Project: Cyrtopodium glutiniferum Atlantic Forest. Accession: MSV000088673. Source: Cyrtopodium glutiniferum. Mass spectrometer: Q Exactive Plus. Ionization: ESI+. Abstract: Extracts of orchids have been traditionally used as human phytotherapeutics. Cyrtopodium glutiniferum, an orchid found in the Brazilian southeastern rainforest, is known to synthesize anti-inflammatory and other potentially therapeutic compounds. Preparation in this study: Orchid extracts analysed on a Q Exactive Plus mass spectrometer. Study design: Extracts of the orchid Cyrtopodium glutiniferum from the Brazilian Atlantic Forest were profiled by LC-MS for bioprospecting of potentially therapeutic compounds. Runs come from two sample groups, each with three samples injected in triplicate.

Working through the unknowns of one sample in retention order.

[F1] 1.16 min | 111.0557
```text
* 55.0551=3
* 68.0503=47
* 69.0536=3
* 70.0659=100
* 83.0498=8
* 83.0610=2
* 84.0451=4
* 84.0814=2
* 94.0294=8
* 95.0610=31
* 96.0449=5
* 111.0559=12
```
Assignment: C5H7N2O+; most likely C5H6N2O as [M+H]+. No structure assigned. Some main peaks are unassigned, so the spectrum may be mixed.

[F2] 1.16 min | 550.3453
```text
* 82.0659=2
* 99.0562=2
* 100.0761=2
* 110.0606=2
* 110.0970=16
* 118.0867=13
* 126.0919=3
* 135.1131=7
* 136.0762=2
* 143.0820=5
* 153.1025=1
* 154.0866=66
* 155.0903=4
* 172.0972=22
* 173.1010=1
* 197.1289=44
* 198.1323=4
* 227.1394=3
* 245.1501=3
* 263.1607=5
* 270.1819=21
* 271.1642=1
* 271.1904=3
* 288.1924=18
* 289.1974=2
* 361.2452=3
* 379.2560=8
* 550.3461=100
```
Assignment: Low-mass fragments fit 172.0972 C8H14NO3+, 154.0866 C8H12NO2+, 143.0820 C6H11N2O2+, 135.1131 C5H15N2O2+, 118.0867 C5H12NO2+, 110.0970 C7H12N+. Formula candidates: C24H48N5O9+ 0.24.

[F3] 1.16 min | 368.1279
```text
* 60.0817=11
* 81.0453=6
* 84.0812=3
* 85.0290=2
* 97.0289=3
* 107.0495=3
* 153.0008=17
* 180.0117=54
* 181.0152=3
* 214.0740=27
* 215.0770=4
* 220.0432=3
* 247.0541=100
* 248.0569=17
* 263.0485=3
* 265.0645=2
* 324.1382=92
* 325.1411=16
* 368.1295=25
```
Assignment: Precursor loses CO2 to 324.1382. Formula candidates: C16H22N3O5S+ 0.76. The first would be C16H21N3O5S as [M+H]+. Under C16H22N3O5S+: assigned ions: 324.1382 C15H22N3O3S+, 247.0541 C12H11N2O2S+, 180.0117 C8H6NO2S+, 153.0008 C7H5O2S+, 81.0453 C4H5N2+, 60.0817 C3H10N+.

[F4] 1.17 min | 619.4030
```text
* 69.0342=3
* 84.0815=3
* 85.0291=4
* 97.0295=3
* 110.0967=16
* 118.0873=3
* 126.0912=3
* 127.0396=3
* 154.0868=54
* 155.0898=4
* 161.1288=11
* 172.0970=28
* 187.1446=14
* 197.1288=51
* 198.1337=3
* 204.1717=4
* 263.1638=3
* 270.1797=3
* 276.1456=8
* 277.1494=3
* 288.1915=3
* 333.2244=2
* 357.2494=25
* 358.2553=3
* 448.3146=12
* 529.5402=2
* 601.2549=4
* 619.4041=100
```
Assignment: Low-mass fragments fit 161.1288 C7H17N2O2+, 154.0868 C8H12NO2+, 127.0396 C6H7O3+, 110.0967 C7H12N+, 85.0291 C4H5O2+.

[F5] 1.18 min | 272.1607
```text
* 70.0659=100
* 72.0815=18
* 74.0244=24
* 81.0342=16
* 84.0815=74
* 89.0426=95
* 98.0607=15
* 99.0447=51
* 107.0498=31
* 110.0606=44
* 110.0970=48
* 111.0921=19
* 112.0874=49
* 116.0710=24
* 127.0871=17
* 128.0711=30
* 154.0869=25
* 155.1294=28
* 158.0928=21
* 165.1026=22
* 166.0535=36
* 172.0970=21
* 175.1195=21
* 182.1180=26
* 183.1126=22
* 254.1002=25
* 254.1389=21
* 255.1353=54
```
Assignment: Precursor loses NH3 to 255.1353. Low-mass fragments fit 165.1026 C9H13N2O+, 158.0928 C6H12N3O2+, 155.1294 C7H15N4+, 154.0869 C8H12NO2+, 128.0711 C6H10NO2+, 127.0871 C6H11N2O+, 116.0710 C5H10NO2+, 112.0874 C5H10N3+, 111.0921 C6H11N2+, 110.0970 C7H12N+, 110.0606 C6H8NO+, 107.0498 C7H7O+, 99.0447 C5H7O2+, 98.0607 C5H8NO+, 84.0815 C5H10N+, 81.0342 C5H5O+, 74.0244 C2H4NO2+, 72.0815 C4H10N+, 70.0659 C4H8N+. Commonly read as 84.0815 (lysine or pipecolate immonium), 70.0659 (proline immonium), though other structures fit.

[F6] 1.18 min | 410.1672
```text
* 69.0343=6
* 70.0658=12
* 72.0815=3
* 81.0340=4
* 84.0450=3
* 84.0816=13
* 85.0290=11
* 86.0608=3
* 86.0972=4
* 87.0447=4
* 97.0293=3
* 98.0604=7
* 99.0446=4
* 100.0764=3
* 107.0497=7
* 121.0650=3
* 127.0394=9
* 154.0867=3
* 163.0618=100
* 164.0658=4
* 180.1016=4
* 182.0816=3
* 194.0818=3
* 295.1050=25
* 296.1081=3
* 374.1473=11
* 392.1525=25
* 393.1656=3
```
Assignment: C17H24N5O7+; most likely C17H23N5O7 as [M+H]+. No structure assigned. Confidence 0.80.
Peak formulas, by exact mass: 69.0343: C4H5O+ | 70.0658: C4H8N+ | 84.0816: C5H10N+ | 85.0290: C4H5O2+ | 98.0604: C5H8NO+ | 107.0497: C7H7O+ | 127.0394: C6H7O3+ | 163.0618: C7H7N4O+ | 295.1050: C12H15N4O5+ | 374.1473: C17H20N5O5+ (2 H2O lost)
Possible structures for C17H23N5O7 [M+H]+ (probability): Queuosine, N=c1nc(O)c2c(CNC3C=CC(O)C3O)cn(C3OC(CO)C(O)C3O)c2[nH]1, p=0.47 | something else, p=0.53

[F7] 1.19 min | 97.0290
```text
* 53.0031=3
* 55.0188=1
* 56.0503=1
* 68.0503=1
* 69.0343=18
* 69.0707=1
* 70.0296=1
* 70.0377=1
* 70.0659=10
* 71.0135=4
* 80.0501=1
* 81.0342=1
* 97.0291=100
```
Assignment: Precursor loses CO to 69.0343. Low-mass fragments fit 81.0342 C5H5O+, 71.0135 C3H3O2+.

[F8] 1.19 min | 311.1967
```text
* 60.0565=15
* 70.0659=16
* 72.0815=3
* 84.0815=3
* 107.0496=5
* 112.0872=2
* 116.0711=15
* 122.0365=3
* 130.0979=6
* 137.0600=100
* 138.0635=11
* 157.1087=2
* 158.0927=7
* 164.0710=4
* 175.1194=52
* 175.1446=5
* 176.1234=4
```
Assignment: Low-mass fragments fit 130.0979 C5H12N3O+, 116.0711 C5H10NO2+, 70.0659 C4H8N+. Commonly read as 70.0659 (proline immonium), though other structures fit.

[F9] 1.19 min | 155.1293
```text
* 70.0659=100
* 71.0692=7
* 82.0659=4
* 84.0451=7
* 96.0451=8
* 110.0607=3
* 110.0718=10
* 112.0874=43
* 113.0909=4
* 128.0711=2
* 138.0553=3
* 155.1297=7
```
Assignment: C7H15N4+; most likely C7H14N4 as [M+H]+. No structure assigned. Confidence 0.88.
Peak formulas, by exact mass: 70.0659: C4H8N+ (C3H7N3 lost) | 110.0718: C5H8N3+ (C2H7N lost) | 112.0874: C5H10N3+ (C2H5N lost) | 155.1297: precursor

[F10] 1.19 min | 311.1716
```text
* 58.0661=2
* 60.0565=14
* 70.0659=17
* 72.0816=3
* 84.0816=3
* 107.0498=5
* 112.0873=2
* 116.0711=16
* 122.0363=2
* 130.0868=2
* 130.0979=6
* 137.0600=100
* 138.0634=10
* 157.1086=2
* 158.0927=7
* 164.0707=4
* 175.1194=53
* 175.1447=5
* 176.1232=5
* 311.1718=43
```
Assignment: C14H23N4O4+; most likely C14H22N4O4 as [M+H]+. No structure assigned. Confidence 0.84.
Peak formulas, by exact mass: 70.0659: C4H8N+ | 107.0498: C7H7O+ | 116.0711: C5H10NO2+ | 130.0979: C5H12N3O+ | 137.0600: C8H9O2+ | 158.0927: C6H12N3O2+ | 164.0707: C9H10NO2+ | 175.1194: C6H15N4O2+ | 175.1447: C8H19N2O2+ | 311.1718: precursor
Possible structures for C14H22N4O4 [M+H]+ (probability): COc1cc(CNC(CCCNC(=N)N)C(=O)O)ccc1O, p=0.33 | COc1cc(CNC(=N)NCCCC(N)C(=O)O)ccc1O, p=0.09 | something else, p=0.58

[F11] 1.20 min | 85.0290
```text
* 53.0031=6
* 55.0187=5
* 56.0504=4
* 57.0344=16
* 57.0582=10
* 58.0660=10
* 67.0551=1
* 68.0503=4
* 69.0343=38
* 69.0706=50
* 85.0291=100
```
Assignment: Precursor loses CO to 57.0344, CH4O to 53.0031. Low-mass fragments fit 69.0343 C4H5O+.

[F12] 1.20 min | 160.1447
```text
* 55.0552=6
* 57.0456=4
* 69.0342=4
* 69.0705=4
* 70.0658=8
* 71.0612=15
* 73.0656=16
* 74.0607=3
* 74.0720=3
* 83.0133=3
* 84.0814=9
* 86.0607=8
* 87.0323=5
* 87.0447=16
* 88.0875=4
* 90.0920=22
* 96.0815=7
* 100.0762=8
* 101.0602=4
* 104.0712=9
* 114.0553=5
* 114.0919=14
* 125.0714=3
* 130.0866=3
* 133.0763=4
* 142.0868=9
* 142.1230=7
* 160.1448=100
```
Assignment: C7H18N3O+; most likely C7H17N3O as [M+H]+. No structure assigned. Confidence 0.79.
Peak formulas, by exact mass: 55.0552: C4H7+ | 57.0456: C2H5N2+ | 69.0342: C4H5O+ (C3H13N3 lost) | 69.0705: C5H9+ (C2H9N3O lost) | 70.0658: C4H8N+ (C3H10N2O lost) | 71.0612: C3H7N2+ (C4H11NO lost) | 73.0656: C4H9O+ (C3H9N3 lost) | 74.0607: C3H8NO+ (C4H10N2 lost) | 84.0814: C5H10N+ (C2H8N2O lost) | 86.0607: C4H8NO+ (C3H10N2 lost) | 88.0875: C3H10N3+ (C4H8O lost) | 90.0920: C4H12NO+ (C3H6N2 lost) | 96.0815: C6H10N+ (CH8N2O lost) | 100.0762: C5H10NO+ (C2H8N2 lost) | 114.0919: C6H12NO+ (CH6N2 lost) | 160.1448: precursor
Possible structures for C7H17N3O [M+H]+ (probability): 1-(4-hydroxybutyl)-2,3-dimethylguanidine, CN=C(NC)NCCCCO, p=0.14 | something else, p=0.86

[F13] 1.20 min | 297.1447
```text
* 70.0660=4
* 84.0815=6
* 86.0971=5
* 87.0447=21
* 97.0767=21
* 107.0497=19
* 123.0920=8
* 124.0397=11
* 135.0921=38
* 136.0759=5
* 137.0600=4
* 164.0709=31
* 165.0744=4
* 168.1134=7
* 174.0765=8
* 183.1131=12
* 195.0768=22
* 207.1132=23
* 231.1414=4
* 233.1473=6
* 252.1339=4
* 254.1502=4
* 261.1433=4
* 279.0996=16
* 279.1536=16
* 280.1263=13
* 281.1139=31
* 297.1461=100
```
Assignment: Ion formula probably C14H21N2O5+. The call may need more than this one scan. Confidence 0.66.
Peak formulas, by exact mass: 70.0660: C4H8N+ | 84.0815: C5H10N+ | 86.0971: C5H12N+ | 87.0447: C4H7O2+ | 97.0767: C5H9N2+ | 107.0497: C7H7O+ | 123.0920: C7H11N2+ | 124.0397: C6H6NO2+ | 135.0921: C8H11N2+ | 136.0759: C8H10NO+ | 137.0600: C8H9O2+ | 164.0709: C9H10NO2+ | 174.0765: C7H12NO4+ | 183.1131: C9H15N2O2+ | 195.0768: C9H11N2O3+ | 207.1132: C11H15N2O2+ (C3H6O3 lost) | 281.1139: C13H17N2O5+ (CH4 lost) | 297.1461: precursor

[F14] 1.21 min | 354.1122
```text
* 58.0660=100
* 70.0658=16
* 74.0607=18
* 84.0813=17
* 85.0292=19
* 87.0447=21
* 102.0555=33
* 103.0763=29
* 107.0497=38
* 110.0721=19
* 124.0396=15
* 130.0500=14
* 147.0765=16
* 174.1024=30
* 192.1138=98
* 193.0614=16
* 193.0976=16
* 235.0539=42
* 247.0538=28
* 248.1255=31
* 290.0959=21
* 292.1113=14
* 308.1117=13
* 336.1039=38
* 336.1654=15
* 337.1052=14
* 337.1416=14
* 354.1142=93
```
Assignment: Precursor loses H2O to 336.1039. Low-mass fragments fit 147.0765 C5H11N2O3+, 130.0500 C5H8NO3+, 124.0396 C6H6NO2+, 110.0721 C5H8N3+, 107.0497 C7H7O+, 103.0763 C5H11O2+, 102.0555 C4H8NO2+, 87.0447 C4H7O2+, 85.0292 C4H5O2+, 84.0813 C5H10N+, 74.0607 C3H8NO+, 70.0658 C4H8N+. Commonly read as 110.0721 (histidine immonium), 84.0813 (lysine or pipecolate immonium), 70.0658 (proline immonium), though other structures fit.

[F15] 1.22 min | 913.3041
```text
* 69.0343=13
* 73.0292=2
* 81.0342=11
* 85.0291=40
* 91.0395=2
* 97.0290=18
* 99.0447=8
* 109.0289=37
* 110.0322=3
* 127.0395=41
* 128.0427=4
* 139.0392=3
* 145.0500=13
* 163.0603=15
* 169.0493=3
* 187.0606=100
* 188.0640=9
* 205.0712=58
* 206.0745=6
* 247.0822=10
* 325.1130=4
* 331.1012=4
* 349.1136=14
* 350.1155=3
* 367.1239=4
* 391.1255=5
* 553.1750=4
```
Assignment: C34H57O28+; most likely C34H56O28 as [M+H]+. No structure assigned. Likely class: Organooxygen compounds. Confidence 0.82.
Peak formulas, by exact mass: 69.0343: C4H5O+ | 81.0342: C5H5O+ | 85.0291: C4H5O2+ | 97.0290: C5H5O2+ | 99.0447: C5H7O2+ | 109.0289: C6H5O2+ | 127.0395: C6H7O3+ | 145.0500: C6H9O4+ | 163.0603: C6H11O5+ | 187.0606: C8H11O5+ | 205.0712: C8H13O6+ | 247.0822: C10H15O7+ | 349.1136: C14H21O10+ | 367.1239: C14H23O11+ | 391.1255: C16H23O11+
